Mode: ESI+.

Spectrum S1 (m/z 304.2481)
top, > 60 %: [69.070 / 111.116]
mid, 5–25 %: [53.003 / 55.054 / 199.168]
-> Low-mass fragments fit 69.070 C5H9+, 55.054 C4H7+. No confident formula. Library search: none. Retention time: 16.7 min.

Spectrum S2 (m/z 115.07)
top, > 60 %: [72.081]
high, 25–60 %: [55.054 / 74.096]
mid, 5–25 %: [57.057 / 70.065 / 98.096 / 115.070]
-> No confident formula. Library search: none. Retention time: 16.6 min.

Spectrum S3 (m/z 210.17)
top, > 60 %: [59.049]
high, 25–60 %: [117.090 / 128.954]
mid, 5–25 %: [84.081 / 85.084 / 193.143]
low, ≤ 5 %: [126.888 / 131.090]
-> No confident formula. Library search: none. Retention time: 16.5 min.

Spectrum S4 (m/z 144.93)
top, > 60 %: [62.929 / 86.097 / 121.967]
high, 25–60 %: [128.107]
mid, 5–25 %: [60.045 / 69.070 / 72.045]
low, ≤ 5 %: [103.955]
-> Reads as inorganic or metal-containing ion. This scan alone may not settle the call. Retention time: 16.6 min.

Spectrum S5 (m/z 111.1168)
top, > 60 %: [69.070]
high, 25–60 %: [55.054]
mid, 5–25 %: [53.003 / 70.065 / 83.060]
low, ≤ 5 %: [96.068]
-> Low-mass fragments fit 69.070 C5H9+, 55.054 C4H7+. No confident formula. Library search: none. Retention time: 16.8 min.

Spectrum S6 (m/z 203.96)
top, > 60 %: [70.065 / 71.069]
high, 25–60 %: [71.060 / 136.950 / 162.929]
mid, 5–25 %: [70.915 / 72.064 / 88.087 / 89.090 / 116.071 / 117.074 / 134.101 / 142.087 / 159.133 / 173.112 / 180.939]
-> No confident formula. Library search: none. Retention time: 16.7 min.

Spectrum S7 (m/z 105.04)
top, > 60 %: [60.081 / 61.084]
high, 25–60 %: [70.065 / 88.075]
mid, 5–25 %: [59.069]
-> No confident formula. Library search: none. Retention time: 16.7 min.

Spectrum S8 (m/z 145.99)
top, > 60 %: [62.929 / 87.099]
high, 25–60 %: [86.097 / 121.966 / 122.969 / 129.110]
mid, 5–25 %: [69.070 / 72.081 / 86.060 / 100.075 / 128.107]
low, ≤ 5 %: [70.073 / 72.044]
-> Reads as inorganic or metal-containing ion. This scan alone may not settle the call. Retention time: 16.7 min.

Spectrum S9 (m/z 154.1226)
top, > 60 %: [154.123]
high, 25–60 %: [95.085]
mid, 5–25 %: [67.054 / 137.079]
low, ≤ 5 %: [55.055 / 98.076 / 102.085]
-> Low-mass fragments fit 95.085 C7H11+, 67.054 C5H7+, 55.055 C4H7+. No confident formula. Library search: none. Retention time: 16.7 min.

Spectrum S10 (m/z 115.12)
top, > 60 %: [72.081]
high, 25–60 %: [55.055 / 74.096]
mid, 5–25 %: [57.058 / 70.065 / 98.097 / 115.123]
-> No confident formula. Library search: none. Retention time: 16.8 min.

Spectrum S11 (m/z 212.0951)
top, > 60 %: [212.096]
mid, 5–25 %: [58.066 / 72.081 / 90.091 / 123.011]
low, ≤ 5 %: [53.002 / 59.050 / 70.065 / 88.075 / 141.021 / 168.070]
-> Low-mass fragments fit 90.091 C4H12NO+, 88.075 C4H10NO+, 72.081 C4H10N+, 59.050 C3H7O+, 58.066 C3H8N+. No confident formula. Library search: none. Retention time: 16.5 min.

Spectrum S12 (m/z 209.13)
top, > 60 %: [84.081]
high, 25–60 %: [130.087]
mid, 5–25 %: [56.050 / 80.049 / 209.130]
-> Low-mass fragments fit 130.087 C6H12NO2+, 84.081 C5H10N+, 80.049 C5H6N+, 56.050 C3H6N+. Often a marker: 84.081 (lysine or pipecolate immonium); isomers are possible. No confident formula. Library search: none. Retention time: 16.6 min.

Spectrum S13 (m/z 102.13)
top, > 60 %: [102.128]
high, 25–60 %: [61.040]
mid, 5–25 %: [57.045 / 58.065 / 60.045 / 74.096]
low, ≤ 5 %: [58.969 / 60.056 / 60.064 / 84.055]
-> Low-mass fragments fit 58.065 C3H8N+. No confident formula. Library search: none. Retention time: 16.5 min.

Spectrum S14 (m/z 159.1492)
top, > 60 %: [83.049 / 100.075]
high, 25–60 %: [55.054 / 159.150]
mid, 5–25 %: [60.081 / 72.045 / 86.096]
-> Low-mass fragments fit 100.075 C5H10NO+, 72.045 C3H6NO+, 60.081 C3H10N+, 55.054 C4H7+. No confident formula. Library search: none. Retention time: 16.6 min.

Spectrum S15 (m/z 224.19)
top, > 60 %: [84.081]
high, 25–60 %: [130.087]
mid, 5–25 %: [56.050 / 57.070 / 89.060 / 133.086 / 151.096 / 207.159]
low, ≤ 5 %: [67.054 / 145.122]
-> No confident formula. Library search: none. Retention time: 16.7 min.

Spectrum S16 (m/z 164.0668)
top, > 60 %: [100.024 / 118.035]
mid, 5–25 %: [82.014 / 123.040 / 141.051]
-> Likely magnesium adduct ion: MgC6H10N3O+. Retention time: 16.8 min.

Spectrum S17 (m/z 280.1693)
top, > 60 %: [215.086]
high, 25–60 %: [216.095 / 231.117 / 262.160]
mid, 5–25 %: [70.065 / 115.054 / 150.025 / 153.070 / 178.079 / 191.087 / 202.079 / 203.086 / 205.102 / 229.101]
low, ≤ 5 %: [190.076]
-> Low-mass fragments fit 153.070 C12H9+, 115.054 C9H7+, 70.065 C4H8N+. No confident formula. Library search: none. Retention time: 16.6 min.

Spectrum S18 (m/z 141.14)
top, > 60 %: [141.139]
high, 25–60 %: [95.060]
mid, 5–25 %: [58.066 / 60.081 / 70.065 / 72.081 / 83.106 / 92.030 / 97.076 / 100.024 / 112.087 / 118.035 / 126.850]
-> Low-mass fragments fit 97.076 C5H9N2+, 72.081 C4H10N+, 70.065 C4H8N+, 60.081 C3H10N+, 58.066 C3H8N+. Often a marker: 70.065 (proline immonium); isomers are possible. No confident formula. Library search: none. Retention time: 16.4 min.

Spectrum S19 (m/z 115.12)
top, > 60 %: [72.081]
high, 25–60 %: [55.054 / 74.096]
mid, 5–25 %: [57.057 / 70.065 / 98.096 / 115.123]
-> No confident formula. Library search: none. Retention time: 16.5 min.

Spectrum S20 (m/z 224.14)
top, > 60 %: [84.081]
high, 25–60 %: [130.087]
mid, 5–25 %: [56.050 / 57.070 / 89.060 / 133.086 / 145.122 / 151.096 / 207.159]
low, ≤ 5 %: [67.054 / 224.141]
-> Low-mass fragments fit 145.122 C8H17O2+, 130.087 C6H12NO2+, 89.060 C4H9O2+, 84.081 C5H10N+, 57.070 C4H9+, 56.050 C3H6N+. Often a marker: 89.060 (polyethylene glycol unit), 84.081 (lysine or pipecolate immonium); isomers are possible. No confident formula. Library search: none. Retention time: 16.5 min.

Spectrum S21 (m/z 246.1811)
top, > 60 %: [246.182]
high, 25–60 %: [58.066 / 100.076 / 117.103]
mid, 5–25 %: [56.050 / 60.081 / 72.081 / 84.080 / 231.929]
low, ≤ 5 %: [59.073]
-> Low-mass fragments fit 100.076 C5H10NO+, 72.081 C4H10N+, 60.081 C3H10N+, 58.066 C3H8N+, 56.050 C3H6N+. No confident formula. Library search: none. Retention time: 16.6 min.

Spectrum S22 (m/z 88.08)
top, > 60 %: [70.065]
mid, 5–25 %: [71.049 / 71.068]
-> No confident formula. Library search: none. Retention time: 16.6 min.

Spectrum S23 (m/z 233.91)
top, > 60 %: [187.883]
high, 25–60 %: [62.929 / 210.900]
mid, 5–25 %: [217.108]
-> Reads as inorganic or metal-containing ion. Retention time: 16.6 min.

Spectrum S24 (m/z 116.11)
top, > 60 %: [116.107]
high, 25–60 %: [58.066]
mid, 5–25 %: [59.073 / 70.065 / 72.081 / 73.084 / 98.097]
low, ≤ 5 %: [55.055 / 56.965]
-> No confident formula. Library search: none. Retention time: 16.7 min.

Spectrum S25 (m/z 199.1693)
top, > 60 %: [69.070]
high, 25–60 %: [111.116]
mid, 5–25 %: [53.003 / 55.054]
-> Low-mass fragments fit 69.070 C5H9+, 55.054 C4H7+. No confident formula. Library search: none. Retention time: 16.6 min.

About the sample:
Species: Homo sapiens
Mass spectrometer: Q Exactive
Study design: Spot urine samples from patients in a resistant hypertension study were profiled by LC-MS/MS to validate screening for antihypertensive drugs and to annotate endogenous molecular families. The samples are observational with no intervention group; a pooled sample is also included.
This injection: extract: chloroform/methanol/water (1:3:1); clinical group: resistant hypertension patients; smoking: NonSmoker; method: pHILIC, Q Exactive, positive mode MS/MS; material: urine
Title: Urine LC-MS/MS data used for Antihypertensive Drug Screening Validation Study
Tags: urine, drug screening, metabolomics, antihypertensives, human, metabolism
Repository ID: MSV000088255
